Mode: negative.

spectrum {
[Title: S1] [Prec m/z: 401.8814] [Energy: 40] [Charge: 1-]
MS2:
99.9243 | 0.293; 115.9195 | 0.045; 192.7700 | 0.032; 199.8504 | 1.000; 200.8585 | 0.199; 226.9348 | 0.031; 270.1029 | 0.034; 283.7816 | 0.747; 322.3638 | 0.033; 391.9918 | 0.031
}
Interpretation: Reads as inorganic or metal-containing ion. (p = 0.80). Observed at 1.9 min.

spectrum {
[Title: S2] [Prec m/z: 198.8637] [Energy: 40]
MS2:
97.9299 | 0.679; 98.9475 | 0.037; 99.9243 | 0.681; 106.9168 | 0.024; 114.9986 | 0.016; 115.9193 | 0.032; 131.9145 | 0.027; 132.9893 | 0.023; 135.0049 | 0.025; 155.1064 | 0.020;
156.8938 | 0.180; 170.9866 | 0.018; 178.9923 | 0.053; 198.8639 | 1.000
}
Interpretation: Reads as inorganic or metal-containing ion. (p = 0.80). Observed at 2.2 min.

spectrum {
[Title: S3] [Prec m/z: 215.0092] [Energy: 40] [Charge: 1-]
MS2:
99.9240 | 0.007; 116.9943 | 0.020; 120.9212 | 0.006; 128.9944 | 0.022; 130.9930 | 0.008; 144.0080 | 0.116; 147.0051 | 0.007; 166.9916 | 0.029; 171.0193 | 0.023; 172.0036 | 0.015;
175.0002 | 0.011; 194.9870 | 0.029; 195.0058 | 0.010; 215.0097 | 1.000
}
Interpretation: Reads as metal adduct ion. (p = 0.53). Observed at 1.9 min.

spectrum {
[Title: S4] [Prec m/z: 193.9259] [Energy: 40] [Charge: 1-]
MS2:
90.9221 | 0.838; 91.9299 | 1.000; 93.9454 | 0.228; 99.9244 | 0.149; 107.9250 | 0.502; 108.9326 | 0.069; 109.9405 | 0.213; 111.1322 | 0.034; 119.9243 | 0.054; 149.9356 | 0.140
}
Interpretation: Reads as inorganic or metal-containing ion. (p = 0.80). Observed at 1.9 min.

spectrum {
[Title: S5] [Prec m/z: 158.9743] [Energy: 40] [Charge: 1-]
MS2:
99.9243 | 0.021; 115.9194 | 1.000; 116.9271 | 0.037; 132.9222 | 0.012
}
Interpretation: Reads as inorganic or metal-containing ion. (p = 0.80). Observed at 1.8 min.

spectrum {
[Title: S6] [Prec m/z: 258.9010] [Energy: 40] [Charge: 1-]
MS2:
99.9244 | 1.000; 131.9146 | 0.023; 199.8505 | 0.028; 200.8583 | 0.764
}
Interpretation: Reads as inorganic or metal-containing ion. (p = 0.80). Observed at 1.9 min.

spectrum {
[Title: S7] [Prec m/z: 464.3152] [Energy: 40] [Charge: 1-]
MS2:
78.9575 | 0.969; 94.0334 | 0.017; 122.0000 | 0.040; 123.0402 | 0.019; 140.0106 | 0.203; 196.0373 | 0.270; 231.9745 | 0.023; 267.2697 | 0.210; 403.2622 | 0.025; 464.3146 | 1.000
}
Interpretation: The ion is C23H47NO6P-. Observed at 2.2 min.

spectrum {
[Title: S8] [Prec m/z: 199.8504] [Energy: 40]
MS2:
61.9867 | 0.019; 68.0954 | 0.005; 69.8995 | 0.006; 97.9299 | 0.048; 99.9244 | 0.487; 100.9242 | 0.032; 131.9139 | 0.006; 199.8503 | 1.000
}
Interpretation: Reads as inorganic or metal-containing ion. (p = 0.80). Observed at 2.7 min.

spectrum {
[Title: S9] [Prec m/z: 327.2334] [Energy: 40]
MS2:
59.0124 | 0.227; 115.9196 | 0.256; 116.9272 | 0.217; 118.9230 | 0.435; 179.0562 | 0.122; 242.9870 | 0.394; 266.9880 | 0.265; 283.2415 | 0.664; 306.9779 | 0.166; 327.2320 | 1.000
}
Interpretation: C22H31O2-; most likely C22H32O2 as [M-H]-. No structure assigned. Observed at 1.9 min.

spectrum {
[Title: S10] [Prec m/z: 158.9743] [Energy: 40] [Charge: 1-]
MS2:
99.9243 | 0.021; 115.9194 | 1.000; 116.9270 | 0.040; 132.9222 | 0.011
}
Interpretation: Reads as inorganic or metal-containing ion. (p = 0.80). Observed at 2.9 min.

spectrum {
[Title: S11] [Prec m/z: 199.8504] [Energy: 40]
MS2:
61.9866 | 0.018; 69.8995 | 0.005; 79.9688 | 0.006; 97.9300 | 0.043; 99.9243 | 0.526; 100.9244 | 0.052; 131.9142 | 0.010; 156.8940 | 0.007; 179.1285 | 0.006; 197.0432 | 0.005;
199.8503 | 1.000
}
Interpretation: Reads as inorganic or metal-containing ion. (p = 0.80). Observed at 2.2 min.

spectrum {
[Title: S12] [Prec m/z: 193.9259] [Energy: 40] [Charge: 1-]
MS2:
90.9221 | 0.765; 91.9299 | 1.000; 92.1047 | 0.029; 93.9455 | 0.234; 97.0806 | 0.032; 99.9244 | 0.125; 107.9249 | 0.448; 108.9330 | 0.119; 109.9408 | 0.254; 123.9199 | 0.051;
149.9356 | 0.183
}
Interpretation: Reads as inorganic or metal-containing ion. (p = 0.80). Observed at 2.9 min.

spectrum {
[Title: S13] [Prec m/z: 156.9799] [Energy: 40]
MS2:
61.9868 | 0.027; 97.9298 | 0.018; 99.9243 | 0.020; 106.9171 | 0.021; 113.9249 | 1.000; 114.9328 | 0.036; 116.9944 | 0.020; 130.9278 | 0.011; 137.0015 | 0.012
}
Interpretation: Reads as inorganic or metal-containing ion. (p = 0.80). Observed at 2.0 min.

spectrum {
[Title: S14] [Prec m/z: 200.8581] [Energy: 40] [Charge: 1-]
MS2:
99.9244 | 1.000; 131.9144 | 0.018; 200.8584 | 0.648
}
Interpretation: Reads as inorganic or metal-containing ion. (p = 0.80). Observed at 1.9 min.

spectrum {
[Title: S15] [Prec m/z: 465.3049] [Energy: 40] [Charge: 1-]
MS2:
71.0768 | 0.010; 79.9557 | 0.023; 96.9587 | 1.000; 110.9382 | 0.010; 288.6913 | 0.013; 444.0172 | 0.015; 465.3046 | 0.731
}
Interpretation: The ion is C27H45O4S-. Observed at 2.5 min.

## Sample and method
Species: Mus musculus
Instrument: Thermo Q Exactive Plus Orbitrap
Run details: time: 3 days post-surgery; genotype: Fgf21 floxed control (wild type); method: negative ion mode, reversed phase C18; treatment: sham surgery (control); material: heart; timepoint: 3 Days
Dataset: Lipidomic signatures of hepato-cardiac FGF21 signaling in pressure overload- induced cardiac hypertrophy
